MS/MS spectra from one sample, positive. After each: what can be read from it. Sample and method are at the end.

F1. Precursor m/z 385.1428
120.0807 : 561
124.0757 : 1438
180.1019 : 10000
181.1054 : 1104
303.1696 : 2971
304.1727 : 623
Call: Fragments with one fitting formula: 120.0807 C8H10N+. Candidate ion formulas, none certain: C17H25N2O6S+, score 0.29. Retention time: 2.7 min.

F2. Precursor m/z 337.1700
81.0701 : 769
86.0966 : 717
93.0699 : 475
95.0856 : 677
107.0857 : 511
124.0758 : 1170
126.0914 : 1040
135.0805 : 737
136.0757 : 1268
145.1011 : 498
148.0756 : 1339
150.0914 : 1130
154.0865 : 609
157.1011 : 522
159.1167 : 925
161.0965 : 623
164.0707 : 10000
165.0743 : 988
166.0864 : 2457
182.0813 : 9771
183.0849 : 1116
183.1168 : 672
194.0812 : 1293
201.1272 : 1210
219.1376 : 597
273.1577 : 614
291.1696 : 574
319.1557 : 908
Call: Fragments with one fitting formula: 159.1167 C12H15+, 157.1011 C12H13+, 107.0857 C8H11+, 95.0856 C7H11+, 86.0966 C5H12N+, 81.0701 C6H9+. Retention time: 2.7 min.

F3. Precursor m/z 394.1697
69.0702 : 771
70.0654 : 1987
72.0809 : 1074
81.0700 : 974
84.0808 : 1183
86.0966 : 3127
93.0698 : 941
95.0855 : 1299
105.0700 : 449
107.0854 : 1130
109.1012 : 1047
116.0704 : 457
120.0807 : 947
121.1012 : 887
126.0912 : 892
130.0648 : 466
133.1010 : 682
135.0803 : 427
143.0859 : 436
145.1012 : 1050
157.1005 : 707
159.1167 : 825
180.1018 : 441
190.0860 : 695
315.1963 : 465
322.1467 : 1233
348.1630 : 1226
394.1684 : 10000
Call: Losses from the precursor: CH2O2 to 348.1630, C12H20O10 to 70.0654. Candidate ion formulas, none certain: C16H28NO10+, score 0.81; C20H28NO5S+, score 0.16. Under C16H28NO10+: fragments: 348.1630 C15H26NO8+, 190.0860 C11H12NO2+, 180.1018 C10H14NO2+, 159.1167 C12H15+, 157.1005 C12H13+, 145.1012 C11H13+, 143.0859 C11H11+, 135.0803 C9H11O+, 133.1010 C10H13+, 130.0648 C9H8N+, 126.0912 C7H12NO+, 120.0807 C8H10N+, 116.0704 C5H10NO2+, 109.1012 C8H13+, 107.0854 C8H11+, 105.0700 C8H9+, 95.0855 C7H11+, 93.0698 C7H9+, 86.0966 C5H12N+, 84.0808 C5H10N+, 81.0700 C6H9+, 72.0809 C4H10N+, 70.0654 C4H8N+, 69.0702 C5H9+. Retention time: 2.7 min.

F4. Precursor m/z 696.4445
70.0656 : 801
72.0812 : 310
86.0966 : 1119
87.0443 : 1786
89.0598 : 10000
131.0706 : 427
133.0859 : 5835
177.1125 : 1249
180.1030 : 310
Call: Fragments with one fitting formula: 89.0598 C4H9O2+, 87.0443 C4H7O2+, 86.0966 C5H12N+, 70.0656 C4H8N+. Often a marker: 89.0598 (polyethylene glycol unit); isomers are possible. Candidate ion formulas, none certain: C39H63NNaO8+, score 0.09. Retention time: 2.7 min.

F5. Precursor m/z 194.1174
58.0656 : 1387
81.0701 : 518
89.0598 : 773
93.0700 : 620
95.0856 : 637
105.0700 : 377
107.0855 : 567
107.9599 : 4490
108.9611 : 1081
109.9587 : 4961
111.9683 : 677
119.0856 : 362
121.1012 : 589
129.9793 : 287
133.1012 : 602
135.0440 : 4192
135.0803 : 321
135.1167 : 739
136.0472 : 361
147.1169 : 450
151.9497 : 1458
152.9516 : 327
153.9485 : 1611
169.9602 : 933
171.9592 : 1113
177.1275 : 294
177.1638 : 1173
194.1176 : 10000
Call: Ion C11H16NO2+, likely [M+H]+ of C11H15NO2; structure open. Some main peaks are unassigned, so the spectrum may be mixed. Retention time: 2.7 min.

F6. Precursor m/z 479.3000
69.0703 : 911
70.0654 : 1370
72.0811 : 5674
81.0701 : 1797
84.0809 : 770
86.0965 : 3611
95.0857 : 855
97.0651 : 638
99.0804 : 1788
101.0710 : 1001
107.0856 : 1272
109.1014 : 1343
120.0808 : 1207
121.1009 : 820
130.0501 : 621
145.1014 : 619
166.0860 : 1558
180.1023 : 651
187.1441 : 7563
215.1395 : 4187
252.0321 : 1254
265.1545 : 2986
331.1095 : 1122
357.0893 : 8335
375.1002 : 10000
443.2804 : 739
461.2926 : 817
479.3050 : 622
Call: Fragments with one fitting formula: 145.1014 C11H13+, 130.0501 C5H8NO3+, 120.0808 C8H10N+, 109.1014 C8H13+, 107.0856 C8H11+, 101.0710 C4H9N2O+, 95.0857 C7H11+, 86.0965 C5H12N+, 84.0809 C5H10N+, 81.0701 C6H9+, 72.0811 C4H10N+, 70.0654 C4H8N+, 69.0703 C5H9+. Often a marker: 86.0965 (leucine or isoleucine immonium); isomers are possible. Retention time: 2.7 min.

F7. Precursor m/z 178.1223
55.9349 : 355
58.0656 : 1888 = C3H8N+ (C8H8O lost)
59.0496 : 341 = C3H7O+ (C8H9N lost)
72.9373 : 211
88.9684 : 245
91.0543 : 1038 = C7H7+ (C4H9NO lost)
93.0699 : 208 = C7H9+ (C4H7NO lost)
95.0856 : 244 = C7H11+ (C4H5NO lost)
103.0390 : 242
105.0700 : 242 = C8H9+ (C3H7NO lost)
107.0856 : 276 = C8H11+ (C3H5NO lost)
113.9636 : 221
119.0492 : 4192 = C8H7O+ (C3H9N lost)
119.0856 : 445 = C9H11+ (C2H5NO lost)
120.0525 : 313
121.1013 : 305
128.9508 : 985
133.0648 : 260 = C9H9O+ (C2H7N lost)
133.1011 : 424 = C10H13+ (CH3NO lost)
135.9453 : 415
146.9613 : 729
149.0233 : 537
153.9558 : 287
155.9745 : 401
161.0325 : 343
161.0598 : 265
161.0961 : 296 = C11H13O+ (NH3 lost)
178.1227 : 10000 = C11H16NO+ (precursor)
Call: Tentatively trimethyl(phenacyl)azanium, C[N+](C)(C)CC(=O)c1ccccc1 (C11H16NO, [M]+). Estimated probability 0.60. Retention time: 2.7 min.
Candidates for C11H16NO [M]+, with the chance of each: trimethyl(phenacyl)azanium, C[N+](C)(C)CC(=O)c1ccccc1 (0.60); something else (0.40)

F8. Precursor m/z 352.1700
81.0701 : 905 = C6H9+
83.0858 : 797 = C6H11+
86.0964 : 739 = C5H12N+
93.0700 : 948 = C7H9+
95.0856 : 1151 = C7H11+
105.0700 : 941 = C8H9+
107.0855 : 1055 = C8H11+
109.1012 : 768 = C8H13+
119.0858 : 734 = C9H11+
121.1012 : 835
126.0914 : 1184 = C7H12NO+
130.0649 : 726 = C9H8N+
133.1013 : 801 = C10H13+
139.0502 : 1165
144.0809 : 746 = C10H10N+
145.1014 : 1027 = C11H13+
147.1171 : 1047 = C11H15+
159.0919 : 1951
159.1169 : 933 = C12H15+ (C4H12NNaO6 lost)
193.1221 : 1315 = C12H17O2+ (C4H10NNaO4 lost)
196.0968 : 10000 = C10H14NO3+ (C6H13NaO3 lost)
253.1954 : 785
269.1903 : 1116
271.2054 : 952
287.2002 : 944
333.2055 : 1975
335.1414 : 840
352.1738 : 8506 = C16H27NNaO6+ (precursor)
Call: Best ion formula, uncertain: C16H27NNaO6+. Another ion of the same compound would help confirm this. Estimated probability 0.60. Retention time: 2.7 min.

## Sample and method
Species: Rattus norvegicus
Instrument: Q Exactive
Sample metadata: material: feces
Title: ONR RatStudy
Tags: Sleep Deprivation
